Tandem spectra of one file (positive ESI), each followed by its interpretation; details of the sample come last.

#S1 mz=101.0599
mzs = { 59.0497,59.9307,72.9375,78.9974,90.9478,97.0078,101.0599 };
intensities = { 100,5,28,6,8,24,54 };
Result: C5H9O2+; most likely C5H8O2 as [M+H]+. No structure assigned. Retention time: 74 s.
Structure candidates, most likely first: Acetylacetone, CC(=O)CC(C)=O as [M+H]+: 20% | 3-hydroxyisovaleric acid, CC(C)(O)CC(=O)O as [M+H-H2O]+: 4% | Isopropenyl acetate, C=C(C)OC(C)=O as [M+H]+: 4% | none of these: 72%
Peaks: 59.0497 = C3H7O+ loss of C2H2O | 101.0599 = C5H9O2+ precursor

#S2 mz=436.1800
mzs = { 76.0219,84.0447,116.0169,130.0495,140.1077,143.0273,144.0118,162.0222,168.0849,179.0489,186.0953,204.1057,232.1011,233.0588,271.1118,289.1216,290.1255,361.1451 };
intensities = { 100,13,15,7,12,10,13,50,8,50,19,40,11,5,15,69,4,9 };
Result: Fragments with one fitting formula: 140.1077 C8H14NO+, 130.0495 C5H8NO3+, 84.0447 C4H6NO+. Retention time: 176 s.

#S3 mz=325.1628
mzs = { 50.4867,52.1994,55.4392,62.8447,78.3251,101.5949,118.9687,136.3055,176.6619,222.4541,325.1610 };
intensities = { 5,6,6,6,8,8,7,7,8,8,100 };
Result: Tentative composition C15H26NaO6+. Another ion of the same compound would help confirm this. Retention time: 190 s.

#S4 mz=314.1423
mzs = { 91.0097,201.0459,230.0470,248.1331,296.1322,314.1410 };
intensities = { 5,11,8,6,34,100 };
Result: Neutral losses: H2O to 296.1322. Candidate ion formulas, none certain: C15H24NO4S+ (score 0.28, explains 55%). Retention time: 192 s.

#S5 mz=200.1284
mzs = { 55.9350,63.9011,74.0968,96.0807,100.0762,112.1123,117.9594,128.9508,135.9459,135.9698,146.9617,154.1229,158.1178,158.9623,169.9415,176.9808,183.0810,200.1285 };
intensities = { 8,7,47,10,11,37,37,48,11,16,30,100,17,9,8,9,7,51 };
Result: C10H18NO3+; most likely C10H17NO3 as [M+H]+. No structure assigned. Class: Carboxylic acids and derivatives. A better scan would help confirm this. Retention time: 202 s.
Peaks: 74.0968 = C4H12N+ | 96.0807 = C6H10N+ | 100.0762 = C5H10NO+ | 112.1123 = C7H14N+ loss of C3H4O3 | 154.1229 = C9H16NO+ loss of CH2O2 | 158.1178 = C8H16NO2+ loss of C2H2O | 200.1285 = C10H18NO3+ precursor

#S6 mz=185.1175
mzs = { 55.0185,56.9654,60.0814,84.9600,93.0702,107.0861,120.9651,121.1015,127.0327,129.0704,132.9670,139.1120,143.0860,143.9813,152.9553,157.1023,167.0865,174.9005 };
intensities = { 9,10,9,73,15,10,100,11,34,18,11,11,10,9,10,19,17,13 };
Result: Tentative composition C10H17O3+. A better scan would help confirm this. Some main peaks are unassigned, so the spectrum may be mixed. Retention time: 234 s.

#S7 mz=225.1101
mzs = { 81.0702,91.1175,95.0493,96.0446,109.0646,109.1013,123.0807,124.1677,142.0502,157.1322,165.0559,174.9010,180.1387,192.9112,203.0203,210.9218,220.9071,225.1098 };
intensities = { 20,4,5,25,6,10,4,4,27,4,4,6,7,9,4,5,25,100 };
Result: Tentative composition C10H18NaO4+. Another ion of the same compound would help confirm this. Retention time: 247 s.

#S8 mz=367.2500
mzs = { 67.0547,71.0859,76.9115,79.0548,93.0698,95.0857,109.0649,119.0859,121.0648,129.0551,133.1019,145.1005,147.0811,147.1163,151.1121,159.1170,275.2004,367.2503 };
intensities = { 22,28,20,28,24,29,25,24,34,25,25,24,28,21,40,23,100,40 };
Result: Tentative composition C21H35O5+. A better scan would help confirm this. Retention time: 261 s.
Peaks: 67.0547 = C5H7+ | 71.0859 = C5H11+ | 79.0548 = C6H7+ | 93.0698 = C7H9+ | 95.0857 = C7H11+ | 109.0649 = C7H9O+ | 119.0859 = C9H11+ | 121.0648 = C8H9O+ | 129.0551 = C6H9O3+ | 133.1019 = C10H13+ | 145.1005 = C11H13+ | 147.0811 = C10H11O+ | 147.1163 = C11H15+ | 151.1121 = C10H15O+ | 159.1170 = C12H15+ | 275.2004 = C18H27O2+ loss of C3H8O3 | 367.2503 = C21H35O5+ precursor

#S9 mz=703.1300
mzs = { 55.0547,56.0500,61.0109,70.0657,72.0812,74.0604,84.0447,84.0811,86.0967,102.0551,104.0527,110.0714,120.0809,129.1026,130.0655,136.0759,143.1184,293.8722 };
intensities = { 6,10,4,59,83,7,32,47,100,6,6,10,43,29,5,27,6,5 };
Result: Fragments with one fitting formula: 143.1184 C7H15N2O+, 136.0759 C8H10NO+, 129.1026 C6H13N2O+, 120.0809 C8H10N+, 110.0714 C5H8N3+, 102.0551 C4H8NO2+, 86.0967 C5H12N+, 84.0811 C5H10N+, 84.0447 C4H6NO+, 74.0604 C3H8NO+, 72.0812 C4H10N+, 70.0657 C4H8N+, 56.0500 C3H6N+, 55.0547 C4H7+. Retention time: 277 s.

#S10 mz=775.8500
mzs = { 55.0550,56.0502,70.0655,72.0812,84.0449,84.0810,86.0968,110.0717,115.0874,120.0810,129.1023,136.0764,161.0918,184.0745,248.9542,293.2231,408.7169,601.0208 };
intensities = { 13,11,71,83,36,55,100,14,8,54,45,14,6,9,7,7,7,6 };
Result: Fragments with one fitting formula: 161.0918 C6H13N2O3+, 136.0764 C8H10NO+, 129.1023 C6H13N2O+, 120.0810 C8H10N+, 110.0717 C5H8N3+, 86.0968 C5H12N+, 84.0810 C5H10N+, 84.0449 C4H6NO+, 72.0812 C4H10N+, 70.0655 C4H8N+, 56.0502 C3H6N+, 55.0550 C4H7+. Retention time: 278 s.

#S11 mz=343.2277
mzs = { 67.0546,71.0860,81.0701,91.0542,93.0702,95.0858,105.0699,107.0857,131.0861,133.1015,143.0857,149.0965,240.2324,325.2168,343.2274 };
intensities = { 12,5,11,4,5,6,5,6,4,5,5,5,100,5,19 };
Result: The ion is C22H31O3+. Some main peaks are unassigned, so the spectrum may be mixed. Retention time: 293 s.

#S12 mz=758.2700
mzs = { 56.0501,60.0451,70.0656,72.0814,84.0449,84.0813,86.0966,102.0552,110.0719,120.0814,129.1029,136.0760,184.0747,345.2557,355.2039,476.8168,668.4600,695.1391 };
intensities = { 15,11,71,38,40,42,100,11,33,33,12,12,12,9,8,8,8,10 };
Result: Fragments with one fitting formula: 136.0760 C8H10NO+, 129.1029 C6H13N2O+, 120.0814 C8H10N+, 102.0552 C4H8NO2+, 86.0966 C5H12N+, 84.0813 C5H10N+, 84.0449 C4H6NO+, 72.0814 C4H10N+, 70.0656 C4H8N+, 60.0451 C2H6NO+, 56.0501 C3H6N+. Retention time: 296 s.

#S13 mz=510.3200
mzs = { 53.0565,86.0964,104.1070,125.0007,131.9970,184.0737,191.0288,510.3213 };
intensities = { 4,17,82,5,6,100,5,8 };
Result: Tentatively the lipid LPC 16:1;O (C24H48NO8P, [M+H]+). Retention time: 303 s.
Peaks: 86.0964 = C5H12N+ | 104.1070 = C5H14NO+ | 125.0007 = C2H6O4P+ | 184.0737 = C5H15NO4P+ | 510.3213 = C24H49NO8P+ precursor

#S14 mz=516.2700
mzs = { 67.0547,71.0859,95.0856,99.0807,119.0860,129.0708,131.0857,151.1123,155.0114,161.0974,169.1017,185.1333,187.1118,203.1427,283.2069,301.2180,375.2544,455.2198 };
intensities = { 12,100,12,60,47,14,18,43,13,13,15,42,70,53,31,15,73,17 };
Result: Tentatively the lipid LPE 20:5;O (C25H42NO8P, [M+H]+). Retention time: 305 s.
Peaks: 67.0547 = C5H7+ | 71.0859 = C5H11+ | 95.0856 = C7H11+ | 99.0807 = C6H11O+ | 119.0860 = C9H11+ | 129.0708 = C10H9+ | 131.0857 = C10H11+ | 151.1123 = C10H15O+ | 155.0114 = C3H8O5P+ | 169.1017 = C13H13+ | 185.1333 = C14H17+ | 187.1118 = C13H15O+ | 203.1427 = C14H19O+ | 283.2069 = C20H27O+ | 375.2544 = C23H35O4+ | 455.2198 = C23H36O7P+ loss of C2H7NO

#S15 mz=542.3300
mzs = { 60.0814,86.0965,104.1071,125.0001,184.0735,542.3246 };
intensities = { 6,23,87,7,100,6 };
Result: Fragments with one fitting formula: 104.1071 C5H14NO+, 86.0965 C5H12N+, 60.0814 C3H10N+. Candidate ion formulas, none certain: C26H49NNaO9+ (score 0.46, explains 79%). Retention time: 310 s.

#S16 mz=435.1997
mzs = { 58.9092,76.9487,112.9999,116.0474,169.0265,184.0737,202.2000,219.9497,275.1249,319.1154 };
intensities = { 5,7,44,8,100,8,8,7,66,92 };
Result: Candidate ion formulas, none certain: C21H32NaO8+ (score 0.40, explains 79%); C16H36O11P+ (score 0.26, explains 85%); C18H36KO9+ (score 0.09, explains 79%). Retention time: 318 s.

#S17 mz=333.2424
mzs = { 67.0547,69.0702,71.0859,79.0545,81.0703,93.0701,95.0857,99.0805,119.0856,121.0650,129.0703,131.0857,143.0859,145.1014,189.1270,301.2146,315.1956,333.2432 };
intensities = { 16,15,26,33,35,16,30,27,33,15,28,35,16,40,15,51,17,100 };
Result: The ion is C21H33O3+. Retention time: 318 s.
Peaks: 67.0547 = C5H7+ | 69.0702 = C5H9+ | 71.0859 = C5H11+ | 79.0545 = C6H7+ | 81.0703 = C6H9+ | 93.0701 = C7H9+ | 95.0857 = C7H11+ | 99.0805 = C6H11O+ | 119.0856 = C9H11+ | 121.0650 = C8H9O+ | 129.0703 = C10H9+ | 131.0857 = C10H11+ | 143.0859 = C11H11+ | 145.1014 = C11H13+ | 189.1270 = C13H17O+ | 333.2432 = C21H33O3+ precursor

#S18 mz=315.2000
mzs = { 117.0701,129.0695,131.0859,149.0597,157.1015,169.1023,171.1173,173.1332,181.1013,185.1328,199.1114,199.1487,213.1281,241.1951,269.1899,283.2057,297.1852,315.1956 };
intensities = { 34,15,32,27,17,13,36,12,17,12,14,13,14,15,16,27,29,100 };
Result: No confident match or formula. Retention time: 319 s.

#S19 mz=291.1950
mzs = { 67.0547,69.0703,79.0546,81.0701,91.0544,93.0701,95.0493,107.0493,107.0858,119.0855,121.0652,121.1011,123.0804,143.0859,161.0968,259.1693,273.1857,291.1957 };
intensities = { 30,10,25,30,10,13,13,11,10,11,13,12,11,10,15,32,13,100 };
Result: Tentative composition C18H27O3+. A better scan would help confirm this. Retention time: 321 s.
Structure candidates for C18H26O3 [M+H]+, most likely first: 12-[(1Z,3Z)-hexa-1,3-dienoxy]dodeca-6,9,11-trienoic acid, CCC=CC=COC=CC=CCC=CCCCCC(=O)O: 12% | none of these: 88%
Peaks: 67.0547 = C5H7+ | 69.0703 = C5H9+ | 79.0546 = C6H7+ | 81.0701 = C6H9+ | 91.0544 = C7H7+ | 93.0701 = C7H9+ | 95.0493 = C6H7O+ | 107.0493 = C7H7O+ | 107.0858 = C8H11+ | 119.0855 = C9H11+ | 121.0652 = C8H9O+ | 121.1011 = C9H13+ | 123.0804 = C8H11O+ | 143.0859 = C11H11+ | 161.0968 = C11H13O+ | 259.1693 = C17H23O2+ loss of CH4O | 273.1857 = C18H25O2+ loss of H2O | 291.1957 = C18H27O3+ precursor

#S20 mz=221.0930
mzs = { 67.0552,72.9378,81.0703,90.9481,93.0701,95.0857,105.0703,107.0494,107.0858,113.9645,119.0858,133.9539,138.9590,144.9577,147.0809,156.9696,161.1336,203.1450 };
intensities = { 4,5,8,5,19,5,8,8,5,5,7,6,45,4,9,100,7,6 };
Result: Fragments with one fitting formula: 119.0858 C9H11+, 107.0494 C7H7O+, 105.0703 C8H9+, 95.0857 C7H11+, 93.0701 C7H9+, 81.0703 C6H9+. Retention time: 342 s.

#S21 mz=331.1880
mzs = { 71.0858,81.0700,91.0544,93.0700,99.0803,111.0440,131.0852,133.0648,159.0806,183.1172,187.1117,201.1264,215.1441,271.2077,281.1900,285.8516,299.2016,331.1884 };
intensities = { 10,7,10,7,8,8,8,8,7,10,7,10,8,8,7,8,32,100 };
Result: Tentative composition C18H28NaO4+. Retention time: 342 s.
Peaks: 71.0858 = C5H11+ | 81.0700 = C6H9+ | 91.0544 = C7H7+ | 93.0700 = C7H9+ | 99.0803 = C6H11O+ | 111.0440 = C6H7O2+ | 131.0852 = C10H11+ | 133.0648 = C9H9O+ | 159.0806 = C11H11O+ | 187.1117 = C13H15O+ | 215.1441 = C15H19O+ | 331.1884 = C18H28NaO4+ precursor

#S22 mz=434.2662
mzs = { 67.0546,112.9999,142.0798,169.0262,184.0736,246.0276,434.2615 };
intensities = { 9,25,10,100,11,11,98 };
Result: Fragments with one fitting formula: 67.0546 C5H7+. Candidate ion formulas, none certain: C21H41NO6P+ (score 0.38, explains 77%). Retention time: 346 s.

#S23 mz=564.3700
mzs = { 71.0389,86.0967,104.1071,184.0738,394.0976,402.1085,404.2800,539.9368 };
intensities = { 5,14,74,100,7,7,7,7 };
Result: Fragments with one fitting formula: 104.1071 C5H14NO+, 86.0967 C5H12N+. Candidate ion formulas, none certain: C35H50NO5+ (score 0.18, explains 71%). Retention time: 351 s.

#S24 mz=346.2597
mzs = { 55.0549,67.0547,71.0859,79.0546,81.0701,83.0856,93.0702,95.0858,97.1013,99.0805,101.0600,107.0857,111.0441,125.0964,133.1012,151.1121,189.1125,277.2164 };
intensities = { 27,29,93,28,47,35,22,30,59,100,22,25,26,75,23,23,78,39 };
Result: Tentative composition C18H36NO5+. A better scan would help confirm this. Retention time: 352 s.
Peaks: 55.0549 = C4H7+ | 67.0547 = C5H7+ | 71.0859 = C5H11+ | 79.0546 = C6H7+ | 81.0701 = C6H9+ | 83.0856 = C6H11+ | 93.0702 = C7H9+ | 95.0858 = C7H11+ | 97.1013 = C7H13+ | 99.0805 = C6H11O+ | 101.0600 = C5H9O2+ | 107.0857 = C8H11+ | 111.0441 = C6H7O2+ | 125.0964 = C8H13O+ | 133.1012 = C10H13+ | 151.1121 = C10H15O+ | 189.1125 = C9H17O4+

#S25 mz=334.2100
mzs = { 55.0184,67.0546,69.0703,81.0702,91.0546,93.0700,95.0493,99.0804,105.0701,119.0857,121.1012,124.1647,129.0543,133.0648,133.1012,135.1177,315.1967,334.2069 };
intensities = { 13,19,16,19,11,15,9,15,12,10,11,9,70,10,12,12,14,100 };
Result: Fragments with one fitting formula: 135.1177 C10H15+, 133.1012 C10H13+, 121.1012 C9H13+, 119.0857 C9H11+, 105.0701 C8H9+, 99.0804 C6H11O+, 95.0493 C6H7O+, 93.0700 C7H9+, 91.0546 C7H7+, 81.0702 C6H9+, 69.0703 C5H9+, 67.0546 C5H7+, 55.0184 C3H3O+. Retention time: 358 s.

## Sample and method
Organism: Mus musculus
Acquired on: Q Exactive
Run details: extract: methanol-water (1:1); sex: female; material: uterus; method: C18 reverse phase, positive ESI, Q Exactive
Study: ABX 3D Mouse Plates 17-21
